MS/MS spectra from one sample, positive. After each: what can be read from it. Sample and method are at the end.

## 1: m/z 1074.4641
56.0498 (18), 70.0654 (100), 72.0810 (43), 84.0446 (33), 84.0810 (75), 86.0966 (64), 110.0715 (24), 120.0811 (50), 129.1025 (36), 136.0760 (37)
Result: Low-mass fragments fit 120.0811 C8H10N+, 86.0966 C5H12N+, 84.0810 C5H10N+, 84.0446 C4H6NO+, 72.0810 C4H10N+, 70.0654 C4H8N+, 56.0498 C3H6N+. Often a marker: 120.0811 (phenylalanine immonium), 86.0966 (leucine or isoleucine immonium), 84.0810 (lysine or pipecolate immonium); isomers are possible. Formula: undetermined. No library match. Elutes at 5.7 min.

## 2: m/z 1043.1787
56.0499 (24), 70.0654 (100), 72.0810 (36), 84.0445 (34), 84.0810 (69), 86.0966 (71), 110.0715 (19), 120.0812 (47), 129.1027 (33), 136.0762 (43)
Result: Low-mass fragments fit 136.0762 C8H10NO+, 129.1027 C6H13N2O+, 120.0812 C8H10N+, 86.0966 C5H12N+, 84.0810 C5H10N+, 84.0445 C4H6NO+, 72.0810 C4H10N+, 70.0654 C4H8N+, 56.0499 C3H6N+. Often a marker: 136.0762 (tyrosine immonium), 120.0812 (phenylalanine immonium), 86.0966 (leucine or isoleucine immonium); isomers are possible. Formula: undetermined. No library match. Elutes at 5.7 min.

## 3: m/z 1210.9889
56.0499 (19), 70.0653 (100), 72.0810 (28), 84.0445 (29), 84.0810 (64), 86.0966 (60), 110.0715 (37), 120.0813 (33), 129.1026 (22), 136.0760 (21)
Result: Low-mass fragments fit 129.1026 C6H13N2O+, 120.0813 C8H10N+, 110.0715 C5H8N3+, 86.0966 C5H12N+, 84.0810 C5H10N+, 84.0445 C4H6NO+, 72.0810 C4H10N+, 70.0653 C4H8N+, 56.0499 C3H6N+. Often a marker: 120.0813 (phenylalanine immonium), 110.0715 (histidine immonium), 86.0966 (leucine or isoleucine immonium); isomers are possible. Formula: undetermined. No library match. Elutes at 5.7 min.

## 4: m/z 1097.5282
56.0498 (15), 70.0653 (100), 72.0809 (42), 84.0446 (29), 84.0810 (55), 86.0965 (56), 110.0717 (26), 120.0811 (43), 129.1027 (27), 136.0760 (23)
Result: Low-mass fragments fit 129.1027 C6H13N2O+, 120.0811 C8H10N+, 86.0965 C5H12N+, 84.0810 C5H10N+, 84.0446 C4H6NO+, 72.0809 C4H10N+, 70.0653 C4H8N+, 56.0498 C3H6N+. Often a marker: 120.0811 (phenylalanine immonium), 86.0965 (leucine or isoleucine immonium), 84.0810 (lysine or pipecolate immonium); isomers are possible. Formula: undetermined. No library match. Elutes at 5.7 min.

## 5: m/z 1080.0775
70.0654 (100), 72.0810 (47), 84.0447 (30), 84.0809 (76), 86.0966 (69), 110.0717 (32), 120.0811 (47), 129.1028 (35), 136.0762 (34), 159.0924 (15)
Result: Low-mass fragments fit 159.0924 C10H11N2+, 136.0762 C8H10NO+, 129.1028 C6H13N2O+, 120.0811 C8H10N+, 86.0966 C5H12N+, 84.0809 C5H10N+, 84.0447 C4H6NO+, 72.0810 C4H10N+, 70.0654 C4H8N+. Often a marker: 159.0924 (tryptophan immonium), 136.0762 (tyrosine immonium), 120.0811 (phenylalanine immonium); isomers are possible. Formula: undetermined. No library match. Elutes at 5.6 min.

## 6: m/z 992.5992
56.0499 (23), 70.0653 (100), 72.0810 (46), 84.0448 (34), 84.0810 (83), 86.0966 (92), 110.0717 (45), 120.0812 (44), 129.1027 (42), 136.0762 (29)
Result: Low-mass fragments fit 136.0762 C8H10NO+, 129.1027 C6H13N2O+, 120.0812 C8H10N+, 86.0966 C5H12N+, 84.0810 C5H10N+, 84.0448 C4H6NO+, 72.0810 C4H10N+, 70.0653 C4H8N+, 56.0499 C3H6N+. Often a marker: 136.0762 (tyrosine immonium), 120.0812 (phenylalanine immonium), 86.0966 (leucine or isoleucine immonium); isomers are possible. Formula: undetermined. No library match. Elutes at 5.7 min.

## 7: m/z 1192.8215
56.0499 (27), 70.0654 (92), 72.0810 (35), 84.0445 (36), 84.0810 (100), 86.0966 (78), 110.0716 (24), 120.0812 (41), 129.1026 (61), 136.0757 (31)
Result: Low-mass fragments fit 129.1026 C6H13N2O+, 120.0812 C8H10N+, 86.0966 C5H12N+, 84.0810 C5H10N+, 84.0445 C4H6NO+, 72.0810 C4H10N+, 70.0654 C4H8N+, 56.0499 C3H6N+. Often a marker: 120.0812 (phenylalanine immonium), 86.0966 (leucine or isoleucine immonium), 84.0810 (lysine or pipecolate immonium); isomers are possible. Formula: undetermined. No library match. Elutes at 5.7 min.

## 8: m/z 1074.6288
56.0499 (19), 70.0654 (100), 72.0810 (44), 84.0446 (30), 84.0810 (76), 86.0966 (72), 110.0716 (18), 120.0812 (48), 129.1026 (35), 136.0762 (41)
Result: Low-mass fragments fit 136.0762 C8H10NO+, 129.1026 C6H13N2O+, 120.0812 C8H10N+, 86.0966 C5H12N+, 84.0810 C5H10N+, 84.0446 C4H6NO+, 72.0810 C4H10N+, 70.0654 C4H8N+, 56.0499 C3H6N+. Often a marker: 136.0762 (tyrosine immonium), 120.0812 (phenylalanine immonium), 86.0966 (leucine or isoleucine immonium); isomers are possible. Formula: undetermined. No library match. Elutes at 5.7 min.

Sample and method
Organism or sample type: Mus musculus
MS platform: Q Exactive
Study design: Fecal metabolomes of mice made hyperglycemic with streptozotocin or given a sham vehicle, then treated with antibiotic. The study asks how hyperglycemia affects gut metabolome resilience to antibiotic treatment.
Strain: C57BL/6J
Method: Q Exactive
Material: feces
Study: Hyperglycemic Gut Antibiotic Resilience
Tags: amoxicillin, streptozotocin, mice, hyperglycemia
